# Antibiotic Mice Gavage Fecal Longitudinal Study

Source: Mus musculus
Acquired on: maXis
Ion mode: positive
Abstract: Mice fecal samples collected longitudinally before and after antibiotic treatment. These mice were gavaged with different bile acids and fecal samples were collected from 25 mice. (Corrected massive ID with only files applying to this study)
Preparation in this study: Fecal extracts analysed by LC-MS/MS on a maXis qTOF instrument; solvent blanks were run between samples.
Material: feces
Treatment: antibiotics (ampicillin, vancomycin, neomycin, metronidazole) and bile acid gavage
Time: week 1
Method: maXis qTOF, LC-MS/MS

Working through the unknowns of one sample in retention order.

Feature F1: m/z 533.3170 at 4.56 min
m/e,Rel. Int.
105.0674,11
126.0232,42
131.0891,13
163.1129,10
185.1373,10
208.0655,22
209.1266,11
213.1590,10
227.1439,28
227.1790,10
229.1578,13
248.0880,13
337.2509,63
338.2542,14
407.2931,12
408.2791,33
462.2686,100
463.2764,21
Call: Unassigned.

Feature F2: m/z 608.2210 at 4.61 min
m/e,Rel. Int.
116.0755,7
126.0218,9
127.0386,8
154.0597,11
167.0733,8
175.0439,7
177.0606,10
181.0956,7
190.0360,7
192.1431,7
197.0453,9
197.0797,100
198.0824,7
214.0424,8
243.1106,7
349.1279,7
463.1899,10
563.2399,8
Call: Fragments with one fitting formula: 127.0386 C6H7O3+.

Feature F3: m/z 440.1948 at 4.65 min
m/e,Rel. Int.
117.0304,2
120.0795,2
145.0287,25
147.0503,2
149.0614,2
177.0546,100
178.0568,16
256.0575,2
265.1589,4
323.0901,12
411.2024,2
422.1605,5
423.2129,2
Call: Likely metal adduct ion. Estimated probability 0.59.

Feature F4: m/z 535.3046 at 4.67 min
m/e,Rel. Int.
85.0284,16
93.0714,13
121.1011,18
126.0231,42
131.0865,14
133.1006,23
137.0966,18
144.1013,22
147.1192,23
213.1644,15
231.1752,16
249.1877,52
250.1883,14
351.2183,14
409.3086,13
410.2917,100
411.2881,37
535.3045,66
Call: Likely formula C25H46N2O8S ([M+H]+, ion C25H47N2O8S+). Estimated probability 0.77.
Ranked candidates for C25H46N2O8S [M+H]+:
- 21% C[N+](C)(C)CC(CC(=O)[O-])OC(=O)CCCCCCCC=CCCCCCC(=O)NCCS(=O)(=O)O (in silico)
- 79% none of these
Peaks:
- 535.3045 = C25H47N2O8S+ (precursor)
- 411.2881 = C19H43N2O5S+
- 410.2917 = C20H44NO5S+
- 351.2183 = C17H35O5S+
- 249.1877 = C13H29O2S+
- 147.1192 = C8H19S+
- 144.1013 = C7H14NO2+
- 137.0966 = C9H13O+
- 133.1006 = C10H13+
- 121.1011 = C9H13+
- 85.0284 = C4H5O2+

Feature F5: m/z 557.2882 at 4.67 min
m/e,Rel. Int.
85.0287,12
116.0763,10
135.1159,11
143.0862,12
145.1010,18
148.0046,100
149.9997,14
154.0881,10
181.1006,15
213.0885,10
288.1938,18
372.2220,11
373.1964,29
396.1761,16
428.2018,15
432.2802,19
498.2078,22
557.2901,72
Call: Fragments with one fitting formula: 145.1010 C11H13+, 85.0287 C4H5O2+.

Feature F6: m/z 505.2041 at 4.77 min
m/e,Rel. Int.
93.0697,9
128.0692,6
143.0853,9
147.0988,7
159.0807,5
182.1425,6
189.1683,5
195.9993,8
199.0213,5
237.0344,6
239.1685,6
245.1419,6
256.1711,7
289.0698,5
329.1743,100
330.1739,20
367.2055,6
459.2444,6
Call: Best ion formula, uncertain: C24H34NaO10+. Estimated probability 0.85.
Peaks:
- 329.1743 = C20H25O4+
- 289.0698 = C15H13O6+
- 199.0213 = C6H8NaO6+
- 159.0807 = C11H11O+
- 143.0853 = C11H11+
- 93.0697 = C7H9+

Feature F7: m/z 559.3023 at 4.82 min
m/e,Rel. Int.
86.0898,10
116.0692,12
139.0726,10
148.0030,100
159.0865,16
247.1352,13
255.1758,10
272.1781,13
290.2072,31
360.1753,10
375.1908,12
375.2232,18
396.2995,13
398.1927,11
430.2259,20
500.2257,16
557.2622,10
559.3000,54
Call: Likely formula C25H48N2O8S ([M+Na]+, ion C25H48N2NaO8S+). Likely class: Fatty Acyls. This scan alone may not settle the call. Estimated probability 0.87.
Ranked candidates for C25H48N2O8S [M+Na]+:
- 18% C[N+](C)(C)CC(CC(=O)[O-])OC(=O)CCCCCCCCCCCCCCC(=O)NCCS(=O)(=O)O (in silico)
- 82% none of these
Peaks:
- 559.3000 = C25H48N2NaO8S+ (precursor)
- 430.2259 = C21H36NO6S+
- 375.1908 = C15H32N2NaO5S+
- 255.1758 = C13H28NaOS+
- 247.1352 = C12H23O3S+
- 139.0726 = C6H12NaO2+

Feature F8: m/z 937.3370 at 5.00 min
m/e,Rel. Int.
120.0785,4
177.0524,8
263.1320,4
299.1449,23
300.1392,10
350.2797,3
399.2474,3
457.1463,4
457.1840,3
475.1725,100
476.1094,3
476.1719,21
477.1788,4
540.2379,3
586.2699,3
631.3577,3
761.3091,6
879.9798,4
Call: Tentatively Bilirubin diglucuronide, C=CC1=C(C)C(=Cc2[nH]c(Cc3[nH]c(C=C4NC(=O)C(C)=C4C=C)c(C)c3CCC(=O)OC3OC(C(=O)O)C(O)C(O)C3O)c(CCC(=O)OC3OC(C(=O)O)C(O)C(O)C3O)c2C)NC1=O or a related isomer (C45H52N4O18, [M+H]+). Likely class: Tetrapyrroles and derivatives. Estimated probability 0.52.
Ranked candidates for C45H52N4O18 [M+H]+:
- 30% Bilirubin diglucuronide, C=CC1=C(C)C(=Cc2[nH]c(Cc3[nH]c(C=C4NC(=O)C(C)=C4C=C)c(C)c3CCC(=O)OC3OC(C(=O)O)C(O)C(O)C3O)c(CCC(=O)OC3OC(C(=O)O)C(O)C(O)C3O)c2C)NC1=O
- 4% C=CC1=C(C)C(OC(=O)C2OC(O)C(O)C(O)C2O)=NC1=Cc1[nH]c(Cc2[nH]c(C=C3N=C(OC(=O)C4OC(O)C(O)C(O)C4O)C(C=C)=C3C)c(C)c2CCC(=O)O)c(CCC(=O)O)c1C
- 66% none of these
Peaks:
- 476.1719 = C15H30N3O14+
- 475.1725 = C26H25N3O6+•
- 300.1392 = C9H22N3O8+
- 299.1449 = C10H23N2O8+

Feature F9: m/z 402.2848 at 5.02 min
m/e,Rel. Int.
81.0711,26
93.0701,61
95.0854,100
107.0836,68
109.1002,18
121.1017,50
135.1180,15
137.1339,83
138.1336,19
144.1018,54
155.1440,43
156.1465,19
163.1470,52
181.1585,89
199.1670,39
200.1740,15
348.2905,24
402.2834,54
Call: Fragments with one fitting formula: 144.1018 C7H14NO2+, 95.0854 C7H11+, 93.0701 C7H9+.

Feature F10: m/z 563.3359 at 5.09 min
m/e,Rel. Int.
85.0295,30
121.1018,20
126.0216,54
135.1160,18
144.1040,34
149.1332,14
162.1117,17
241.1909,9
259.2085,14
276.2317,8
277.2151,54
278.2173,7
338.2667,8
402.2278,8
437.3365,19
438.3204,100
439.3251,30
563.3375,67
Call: Best ion formula, uncertain: C27H51N2O8S+. Estimated probability 0.72.
Ranked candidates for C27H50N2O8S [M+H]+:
- 18% C[N+](C)(C)CC(CC(=O)[O-])OC(=O)CCCCCCCC=CCCCCCCCC(=O)NCCS(=O)(=O)O (in silico)
- 82% none of these
Peaks:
- 563.3375 = C27H51N2O8S+ (precursor)
- 438.3204 = C25H44NO5+
- 437.3365 = C25H45N2O4+
- 277.2151 = C18H29O2+
- 276.2317 = C18H30NO+
- 259.2085 = C15H31OS+
- 241.1909 = C13H25N2O2+
- 162.1117 = C7H16NO3+
- 135.1160 = C10H15+
- 126.0216 = C2H8NO3S+
- 121.1018 = C9H13+

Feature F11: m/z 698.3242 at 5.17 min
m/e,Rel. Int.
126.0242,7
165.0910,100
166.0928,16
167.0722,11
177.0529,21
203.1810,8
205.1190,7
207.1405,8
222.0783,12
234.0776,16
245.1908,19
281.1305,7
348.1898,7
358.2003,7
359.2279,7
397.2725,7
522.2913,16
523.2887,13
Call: Losses from the precursor: C6H8O6 to 522.2913. Fragments with one fitting formula: 165.0910 C10H13O2+.

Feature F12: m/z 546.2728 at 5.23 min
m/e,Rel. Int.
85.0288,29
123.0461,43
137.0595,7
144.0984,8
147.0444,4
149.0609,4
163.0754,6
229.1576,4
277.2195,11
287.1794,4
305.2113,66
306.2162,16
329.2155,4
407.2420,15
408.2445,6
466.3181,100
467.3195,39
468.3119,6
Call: Composition C26H44NO9S+; not identified further.

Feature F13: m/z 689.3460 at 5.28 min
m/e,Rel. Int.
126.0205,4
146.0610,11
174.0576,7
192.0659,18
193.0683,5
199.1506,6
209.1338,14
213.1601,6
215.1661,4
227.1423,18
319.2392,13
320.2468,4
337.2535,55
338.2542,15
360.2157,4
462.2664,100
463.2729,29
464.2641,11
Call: Best ion formula, uncertain: C36H53N2O9S+. Estimated probability 0.53.
Ranked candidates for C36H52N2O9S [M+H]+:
- 16% CC(CCC(=O)NCCS(=O)(=O)O)C1CCC2C3C(O)CC4CC(OC(=O)CC5C(=O)Nc6ccccc65)CCC4(C)C3CC(O)C12C (in silico)
- 84% none of these
Peaks:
- 464.2641 = C25H38NO7+
- 463.2729 = C23H43O7S+
- 462.2664 = C26H40NO4S+
- 227.1423 = C16H19O+
- 213.1601 = C11H21N2O2+
- 199.1506 = C12H23S+
- 192.0659 = C10H10NO3+
- 174.0576 = C7H12NO2S+

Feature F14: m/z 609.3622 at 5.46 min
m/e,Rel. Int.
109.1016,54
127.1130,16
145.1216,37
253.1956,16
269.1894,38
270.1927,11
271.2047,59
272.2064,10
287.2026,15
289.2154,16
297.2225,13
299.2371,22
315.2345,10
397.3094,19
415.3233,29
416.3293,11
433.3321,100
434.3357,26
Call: Likely formula C33H52O10 ([M+H]+, ion C33H53O10+). Estimated probability 0.79.
Peaks:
- 397.3094 = C27H41O2+
- 299.2371 = C21H31O+
- 289.2154 = C19H29O2+
- 271.2047 = C19H27O+
- 269.1894 = C19H25O+
- 253.1956 = C19H25+
- 145.1216 = C8H17O2+
- 109.1016 = C8H13+

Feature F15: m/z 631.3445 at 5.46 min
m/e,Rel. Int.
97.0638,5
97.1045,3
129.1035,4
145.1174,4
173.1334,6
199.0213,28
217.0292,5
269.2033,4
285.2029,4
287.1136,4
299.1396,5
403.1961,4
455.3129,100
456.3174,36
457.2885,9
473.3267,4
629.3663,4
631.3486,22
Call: Likely formula C33H52O10 ([M+Na]+, ion C33H52NaO10+). Estimated probability 0.80.
Peaks:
- 631.3486 = C33H52NaO10+ (precursor)
- 455.3129 = C27H44NaO4+
- 199.0213 = C6H8NaO6+
- 97.0638 = C6H9O+
